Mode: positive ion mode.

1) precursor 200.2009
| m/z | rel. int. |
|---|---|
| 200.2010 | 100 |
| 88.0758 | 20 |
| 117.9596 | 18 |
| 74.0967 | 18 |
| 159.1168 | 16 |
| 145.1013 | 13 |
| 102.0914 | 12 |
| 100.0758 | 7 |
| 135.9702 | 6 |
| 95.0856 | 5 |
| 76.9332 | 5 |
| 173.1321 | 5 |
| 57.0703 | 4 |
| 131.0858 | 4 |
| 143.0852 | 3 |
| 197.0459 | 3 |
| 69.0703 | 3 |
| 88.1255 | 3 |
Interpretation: C12H26NO+; most likely C12H25NO as [M+H]+. No structure assigned. RT = 360 s

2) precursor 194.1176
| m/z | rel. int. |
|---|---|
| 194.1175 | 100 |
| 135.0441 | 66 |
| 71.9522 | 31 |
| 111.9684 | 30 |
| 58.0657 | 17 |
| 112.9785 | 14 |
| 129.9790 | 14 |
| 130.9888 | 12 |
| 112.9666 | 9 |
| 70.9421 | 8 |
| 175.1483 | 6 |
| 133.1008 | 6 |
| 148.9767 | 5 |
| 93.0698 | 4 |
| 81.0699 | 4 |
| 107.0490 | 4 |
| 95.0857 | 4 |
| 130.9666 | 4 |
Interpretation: C11H16NO2+; most likely C11H16NO2 as [M]+. No structure assigned. RT = 362 s

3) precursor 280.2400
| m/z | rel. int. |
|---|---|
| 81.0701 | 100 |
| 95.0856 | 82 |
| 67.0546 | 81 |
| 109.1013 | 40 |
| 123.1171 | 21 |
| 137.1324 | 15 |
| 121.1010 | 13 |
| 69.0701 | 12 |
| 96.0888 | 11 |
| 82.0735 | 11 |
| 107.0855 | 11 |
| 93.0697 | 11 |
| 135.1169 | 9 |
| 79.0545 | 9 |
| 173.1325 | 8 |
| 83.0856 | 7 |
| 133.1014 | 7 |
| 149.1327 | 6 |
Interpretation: Low-mass fragments fit 149.1327 C11H17+, 137.1324 C10H17+, 135.1169 C10H15+, 133.1014 C10H13+, 123.1171 C9H15+, 121.1010 C9H13+, 109.1013 C8H13+, 107.0855 C8H11+, 95.0856 C7H11+, 93.0697 C7H9+, 83.0856 C6H11+, 81.0701 C6H9+, 79.0545 C6H7+, 69.0701 C5H9+, 67.0546 C5H7+. RT = 362 s

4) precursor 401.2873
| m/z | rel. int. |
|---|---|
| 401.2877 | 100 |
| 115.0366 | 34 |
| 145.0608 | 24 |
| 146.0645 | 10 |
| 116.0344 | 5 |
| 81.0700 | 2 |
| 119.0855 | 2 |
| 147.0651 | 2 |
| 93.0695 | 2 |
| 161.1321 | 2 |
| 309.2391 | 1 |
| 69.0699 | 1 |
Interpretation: Ion formula probably C20H42NaO6+. This scan alone may not settle the call. RT = 363 s

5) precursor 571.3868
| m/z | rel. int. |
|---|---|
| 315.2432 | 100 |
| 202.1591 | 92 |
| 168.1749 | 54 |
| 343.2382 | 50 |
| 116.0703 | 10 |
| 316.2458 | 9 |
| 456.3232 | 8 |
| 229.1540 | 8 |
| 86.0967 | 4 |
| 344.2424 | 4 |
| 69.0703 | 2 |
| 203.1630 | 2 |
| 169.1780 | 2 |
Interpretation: Low-mass fragments fit 168.1749 C11H22N+, 116.0703 C5H10NO2+. RT = 364 s

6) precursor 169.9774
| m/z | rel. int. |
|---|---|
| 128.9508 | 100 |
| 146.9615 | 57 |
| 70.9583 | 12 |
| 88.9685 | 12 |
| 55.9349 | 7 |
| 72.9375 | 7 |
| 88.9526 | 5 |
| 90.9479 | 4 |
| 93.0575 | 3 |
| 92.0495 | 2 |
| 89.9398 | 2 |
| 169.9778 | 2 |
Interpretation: Likely inorganic or metal-containing ion. RT = 366 s

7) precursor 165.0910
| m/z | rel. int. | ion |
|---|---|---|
| 142.9670 | 100 |  |
| 137.0598 | 51 | C8H9O2+ |
| 119.0856 | 38 | C9H11+ |
| 165.0911 | 37 | C10H13O2+ (precursor) |
| 137.0962 | 22 | C9H13O+ |
| 147.0805 | 21 | C10H11O+ |
| 100.0244 | 16 |  |
| 148.0867 | 14 |  |
| 124.0870 | 12 |  |
| 95.0857 | 11 | C7H11+ |
| 109.1011 | 10 | C8H13+ |
| 91.0544 | 10 | C7H7+ |
| 107.0604 | 8 |  |
| 81.0700 | 8 | C6H9+ |
| 115.9641 | 7 |  |
| 118.0354 | 7 |  |
| 83.0606 | 7 |  |
| 83.9299 | 6 |  |
Interpretation: C10H13O2+; most likely C10H12O2 as [M+H]+. No structure assigned. RT = 367 s.
Possible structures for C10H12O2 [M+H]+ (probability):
0.26 Thymoquinone, CC1=CC(=O)C(C(C)C)=CC1=O
0.09 3-methyl-6-propan-2-ylcyclohexa-3,5-diene-1,2-dione, CC1=CC=C(C(C)C)C(=O)C1=O
0.07 2-methyl-6-propan-2-ylcyclohexa-2,5-diene-1,4-dione, CC1=CC(=O)C=C(C(C)C)C1=O
0.05 2-ethylidene-4-propan-2-ylcyclopent-4-ene-1,3-dione, CC=C1C(=O)C=C(C(C)C)C1=O
0.04 2,6-dimethyl-2,3-dihydro-1-benzofuran-4-ol, Cc1cc(O)c2c(c1)OC(C)C2
0.49 none of these

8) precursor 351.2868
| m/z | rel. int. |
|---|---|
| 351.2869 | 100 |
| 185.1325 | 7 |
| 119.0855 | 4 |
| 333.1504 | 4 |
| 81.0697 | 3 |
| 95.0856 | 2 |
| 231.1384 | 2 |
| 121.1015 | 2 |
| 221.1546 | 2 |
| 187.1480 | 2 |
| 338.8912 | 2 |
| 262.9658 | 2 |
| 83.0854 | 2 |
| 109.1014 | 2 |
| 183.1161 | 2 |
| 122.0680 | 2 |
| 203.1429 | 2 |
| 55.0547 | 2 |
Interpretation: Ion formula probably C20H40NaO3+. This scan alone may not settle the call. RT = 368 s

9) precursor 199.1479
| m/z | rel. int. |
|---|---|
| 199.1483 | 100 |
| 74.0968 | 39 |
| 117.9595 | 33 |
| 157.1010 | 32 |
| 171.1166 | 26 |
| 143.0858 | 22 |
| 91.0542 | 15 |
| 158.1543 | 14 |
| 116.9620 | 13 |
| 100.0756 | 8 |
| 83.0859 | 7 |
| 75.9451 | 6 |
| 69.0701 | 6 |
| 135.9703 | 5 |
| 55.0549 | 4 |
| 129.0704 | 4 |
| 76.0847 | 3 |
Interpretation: Ion formula probably C15H19+. RT = 368 s

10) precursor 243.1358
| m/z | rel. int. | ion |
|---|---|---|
| 243.1370 | 100 | C14H20NaO2+ (precursor) |
| 173.1327 | 58 | C13H17+ |
| 145.1012 | 43 | C11H13+ |
| 147.1173 | 37 | C11H15+ |
| 131.0856 | 25 | C10H11+ |
| 159.1169 | 23 | C12H15+ |
| 121.1015 | 21 | C9H13+ |
| 197.1324 | 17 |  |
| 187.1480 | 17 |  |
| 107.0856 | 17 | C8H11+ |
| 95.0857 | 16 | C7H11+ |
| 133.1013 | 13 | C10H13+ |
| 93.0692 | 12 | C7H9+ |
| 215.1793 | 12 |  |
| 201.1635 | 12 |  |
| 57.0706 | 10 | C4H9+ |
| 126.0875 | 10 |  |
| 157.1018 | 10 | C12H13+ |
Interpretation: Ion formula probably C14H20NaO2+. RT = 368 s

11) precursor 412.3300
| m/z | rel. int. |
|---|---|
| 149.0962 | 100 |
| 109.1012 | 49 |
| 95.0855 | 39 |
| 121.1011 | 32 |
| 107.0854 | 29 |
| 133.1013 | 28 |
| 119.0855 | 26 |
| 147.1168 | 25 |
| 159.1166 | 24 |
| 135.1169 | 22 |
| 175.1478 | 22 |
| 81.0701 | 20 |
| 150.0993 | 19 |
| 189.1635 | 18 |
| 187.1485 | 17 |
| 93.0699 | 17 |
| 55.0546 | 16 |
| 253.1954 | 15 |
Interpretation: Low-mass fragments fit 159.1166 C12H15+, 149.0962 C10H13O+, 147.1168 C11H15+, 135.1169 C10H15+, 133.1013 C10H13+, 121.1011 C9H13+, 119.0855 C9H11+, 109.1012 C8H13+, 107.0854 C8H11+, 95.0855 C7H11+, 93.0699 C7H9+, 81.0701 C6H9+, 55.0546 C4H7+. RT = 369 s

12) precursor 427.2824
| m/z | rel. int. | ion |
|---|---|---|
| 427.2818 | 100 | C27H39O4+ (precursor) |
| 175.1482 | 12 | C13H19+ |
| 189.1645 | 11 | C14H21+ |
| 149.0962 | 11 | C10H13O+ |
| 107.0858 | 10 | C8H11+ |
| 147.1172 | 10 | C11H15+ |
| 109.1013 | 10 | C8H13+ |
| 135.1170 | 10 | C10H15+ |
| 177.1637 | 9 | C13H21+ |
| 119.0860 | 6 | C9H11+ |
| 133.1012 | 6 | C10H13+ |
| 121.1015 | 6 | C9H13+ |
| 95.0856 | 6 | C7H11+ |
| 145.1015 | 5 | C11H13+ |
| 123.1172 | 5 | C9H15+ |
| 149.1326 | 5 | C11H17+ |
| 161.1328 | 4 | C12H17+ |
| 215.1789 | 4 | C16H23+ |
Interpretation: Ion formula probably C27H39O4+. This scan alone may not settle the call. RT = 371 s

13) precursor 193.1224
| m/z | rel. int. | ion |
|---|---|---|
| 193.1224 | 100 | C12H17O2+ (precursor) |
| 111.9685 | 49 |  |
| 135.0440 | 41 | C8H7O2+ |
| 129.9789 | 16 |  |
| 58.0657 | 15 |  |
| 175.1485 | 13 |  |
| 135.1167 | 10 | C10H15+ |
| 119.0856 | 10 | C9H11+ |
| 93.0699 | 8 | C7H9+ |
| 105.0700 | 8 | C8H9+ |
| 70.9421 | 7 |  |
| 95.0854 | 7 | C7H11+ |
| 107.0854 | 7 | C8H11+ |
| 133.1010 | 7 | C10H13+ |
| 81.0701 | 7 | C6H9+ |
| 147.1169 | 6 | C11H15+ |
| 146.9739 | 3 |  |
| 79.0544 | 3 | C6H7+ |
Interpretation: C12H17O2+; most likely C12H16O2 as [M+H]+. No structure assigned. RT = 372 s

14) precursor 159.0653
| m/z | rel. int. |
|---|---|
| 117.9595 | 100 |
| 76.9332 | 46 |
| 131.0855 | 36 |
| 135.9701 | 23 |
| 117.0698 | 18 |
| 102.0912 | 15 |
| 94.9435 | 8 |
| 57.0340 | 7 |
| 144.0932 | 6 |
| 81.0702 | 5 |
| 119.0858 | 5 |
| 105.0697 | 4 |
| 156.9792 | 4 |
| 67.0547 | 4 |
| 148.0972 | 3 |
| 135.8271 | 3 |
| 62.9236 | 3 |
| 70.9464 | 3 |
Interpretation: Likely inorganic or metal-containing ion. This scan alone may not settle the call. RT = 373 s

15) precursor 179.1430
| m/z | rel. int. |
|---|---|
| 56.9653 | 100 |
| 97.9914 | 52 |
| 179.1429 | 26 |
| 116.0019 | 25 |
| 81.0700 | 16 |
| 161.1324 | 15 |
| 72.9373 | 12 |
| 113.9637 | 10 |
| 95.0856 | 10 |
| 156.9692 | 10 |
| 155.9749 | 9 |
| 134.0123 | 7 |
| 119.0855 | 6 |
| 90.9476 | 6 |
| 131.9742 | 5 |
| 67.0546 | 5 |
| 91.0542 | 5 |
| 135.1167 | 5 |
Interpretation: C12H19O+; most likely C12H18O as [M+H]+. No structure assigned. Much of the strong signal is not assigned to this ion. RT = 373 s

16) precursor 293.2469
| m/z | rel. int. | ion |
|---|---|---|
| 95.0856 | 100 | C7H11+ |
| 81.0700 | 88 | C6H9+ |
| 67.0546 | 62 | C5H7+ |
| 109.1012 | 53 | C8H13+ |
| 123.1167 | 33 | C9H15+ |
| 151.1118 | 25 | C10H15O+ |
| 93.0700 | 24 | C7H9+ |
| 121.1012 | 22 | C9H13+ |
| 293.2473 | 20 | C19H33O2+ (precursor) |
| 107.0855 | 20 | C8H11+ |
| 275.1998 | 19 |  |
| 69.0701 | 19 | C5H9+ |
| 159.1172 | 15 | C12H15+ |
| 95.0492 | 14 | C6H7O+ |
| 137.1325 | 14 | C10H17+ |
| 147.1167 | 14 | C11H15+ |
| 163.1121 | 13 | C11H15O+ |
| 105.0700 | 13 | C8H9+ |
Interpretation: A weak lead: FA 18:3 methyl ester, C19H32O2, [M+H]+. RT = 374 s

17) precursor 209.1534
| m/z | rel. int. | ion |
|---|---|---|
| 209.1536 | 100 | C13H21O2+ (precursor) |
| 84.9598 | 18 |  |
| 81.0701 | 15 | C6H9+ |
| 95.0857 | 14 | C7H11+ |
| 117.9594 | 10 |  |
| 67.0545 | 8 | C5H7+ |
| 149.1323 | 7 | C11H17+ |
| 93.0700 | 3 | C7H9+ |
| 149.0596 | 3 |  |
| 107.0853 | 2 | C8H11+ |
| 102.9700 | 2 |  |
| 143.9967 | 2 |  |
| 173.1328 | 2 | C13H17+ |
| 79.0544 | 2 | C6H7+ |
| 135.1155 | 2 |  |
| 110.1280 | 2 |  |
| 153.0912 | 2 | C9H13O2+ |
| 85.9629 | 2 |  |
Interpretation: Ion formula C13H21O2+; adduct and structure open. RT = 374 s

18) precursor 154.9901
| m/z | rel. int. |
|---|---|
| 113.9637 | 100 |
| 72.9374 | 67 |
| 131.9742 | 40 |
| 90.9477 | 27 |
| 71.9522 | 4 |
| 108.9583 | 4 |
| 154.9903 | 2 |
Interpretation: Likely inorganic or metal-containing ion. RT = 375 s

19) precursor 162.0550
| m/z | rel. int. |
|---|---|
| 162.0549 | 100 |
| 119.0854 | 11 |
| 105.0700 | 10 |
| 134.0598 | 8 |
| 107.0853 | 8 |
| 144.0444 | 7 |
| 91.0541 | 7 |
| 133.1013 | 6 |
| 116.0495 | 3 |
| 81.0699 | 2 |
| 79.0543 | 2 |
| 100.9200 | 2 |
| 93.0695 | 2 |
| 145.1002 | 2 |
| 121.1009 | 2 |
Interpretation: C9H8NO2+; most likely C9H7NO2 as [M+H]+. No structure assigned. RT = 377 s

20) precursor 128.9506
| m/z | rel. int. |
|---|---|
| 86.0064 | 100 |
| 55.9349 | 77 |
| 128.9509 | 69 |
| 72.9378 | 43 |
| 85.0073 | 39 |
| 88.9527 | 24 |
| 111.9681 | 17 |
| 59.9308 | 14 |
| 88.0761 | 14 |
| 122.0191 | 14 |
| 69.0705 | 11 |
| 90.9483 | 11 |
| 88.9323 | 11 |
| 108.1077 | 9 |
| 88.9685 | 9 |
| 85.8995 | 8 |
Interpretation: Likely inorganic or metal-containing ion. RT = 378 s

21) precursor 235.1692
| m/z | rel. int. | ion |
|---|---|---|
| 235.1692 | 100 | C15H23O2+ (precursor) |
| 179.1066 | 27 | C11H15O2+ |
| 57.0704 | 23 | C4H9+ |
| 161.1328 | 1 | C12H17+ |
| 121.1013 | 1 | C9H13+ |
| 119.0861 | 1 | C9H11+ |
| 105.0700 | 1 | C8H9+ |
| 107.0852 | 1 | C8H11+ |
| 133.1012 | 1 |  |
| 180.1106 | 1 |  |
| 93.0705 | 1 |  |
| 123.0447 | 1 |  |
| 95.0857 | 1 |  |
| 131.0854 | 1 |  |
| 81.0699 | 1 |  |
| 126.1040 | 1 |  |
| 147.1170 | 1 |  |
| 137.0723 | 1 |  |
Interpretation: [M+H]+ of C15H22O2, probably 3,5-Ditert-butyl-4-hydroxybenzaldehyde, CC(C)(C)c1cc(C=O)cc(C(C)(C)C)c1O. RT = 379 s.
Possible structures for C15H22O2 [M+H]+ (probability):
0.87 3,5-Ditert-butyl-4-hydroxybenzaldehyde, CC(C)(C)c1cc(C=O)cc(C(C)(C)C)c1O
0.06 3,5-Di-tert-butylsalicylaldehyde, CC(C)(C)c1cc(C=O)c(O)c(C(C)(C)C)c1
0.07 none of these

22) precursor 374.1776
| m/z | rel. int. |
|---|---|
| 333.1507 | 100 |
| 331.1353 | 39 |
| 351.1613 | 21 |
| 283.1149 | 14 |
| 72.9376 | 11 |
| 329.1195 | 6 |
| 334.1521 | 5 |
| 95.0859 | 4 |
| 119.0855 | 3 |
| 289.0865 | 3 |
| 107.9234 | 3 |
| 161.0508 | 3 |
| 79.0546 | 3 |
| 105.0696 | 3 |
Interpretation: Likely metal adduct ion. RT = 381 s

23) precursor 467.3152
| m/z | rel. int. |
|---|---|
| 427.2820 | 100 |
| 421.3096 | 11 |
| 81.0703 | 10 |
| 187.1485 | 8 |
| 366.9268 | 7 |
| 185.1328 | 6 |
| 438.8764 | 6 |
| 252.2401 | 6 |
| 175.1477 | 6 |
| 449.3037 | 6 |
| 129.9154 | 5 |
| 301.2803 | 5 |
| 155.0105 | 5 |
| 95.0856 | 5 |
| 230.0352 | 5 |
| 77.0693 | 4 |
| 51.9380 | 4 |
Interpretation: Ion formula probably C30H43O4+. RT = 382 s

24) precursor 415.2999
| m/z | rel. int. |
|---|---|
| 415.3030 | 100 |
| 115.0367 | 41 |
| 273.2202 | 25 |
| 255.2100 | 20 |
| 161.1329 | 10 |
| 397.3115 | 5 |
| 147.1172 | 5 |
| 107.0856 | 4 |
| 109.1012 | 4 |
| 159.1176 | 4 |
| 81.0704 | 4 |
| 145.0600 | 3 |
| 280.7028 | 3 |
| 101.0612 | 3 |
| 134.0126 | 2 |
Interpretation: Low-mass fragments fit 161.1329 C12H17+, 159.1176 C12H15+, 147.1172 C11H15+, 145.0600 C5H9N2O3+, 109.1012 C8H13+, 107.0856 C8H11+, 81.0704 C6H9+. RT = 383 s

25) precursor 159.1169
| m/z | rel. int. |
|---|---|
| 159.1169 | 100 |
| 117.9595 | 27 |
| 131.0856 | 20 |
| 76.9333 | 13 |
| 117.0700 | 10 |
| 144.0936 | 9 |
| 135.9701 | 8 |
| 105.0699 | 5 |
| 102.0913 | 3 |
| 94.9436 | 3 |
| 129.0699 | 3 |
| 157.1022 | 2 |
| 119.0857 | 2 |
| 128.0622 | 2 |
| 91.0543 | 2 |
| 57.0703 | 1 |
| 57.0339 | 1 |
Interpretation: Ion formula C12H15+; adduct and structure open. This scan alone may not settle the call. RT = 383 s

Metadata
Organism: Mus musculus
Mass spectrometer: Q Exactive
Study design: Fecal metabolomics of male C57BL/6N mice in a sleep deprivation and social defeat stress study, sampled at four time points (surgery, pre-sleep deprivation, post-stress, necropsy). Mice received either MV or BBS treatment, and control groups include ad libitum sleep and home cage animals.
Treatment: MV
Sleep: sleep deprivation
Latitude and longitude as deposited: 42.06 N, 87.67 W
Time: necropsy
Extract: methanol-water (1:1)
Strain: C57BL/6N
Material: stool
Method: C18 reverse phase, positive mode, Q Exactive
Study: ONR Primary - Stool
Keywords: sleep, GNPS, ONR, Stool, Metabolomics
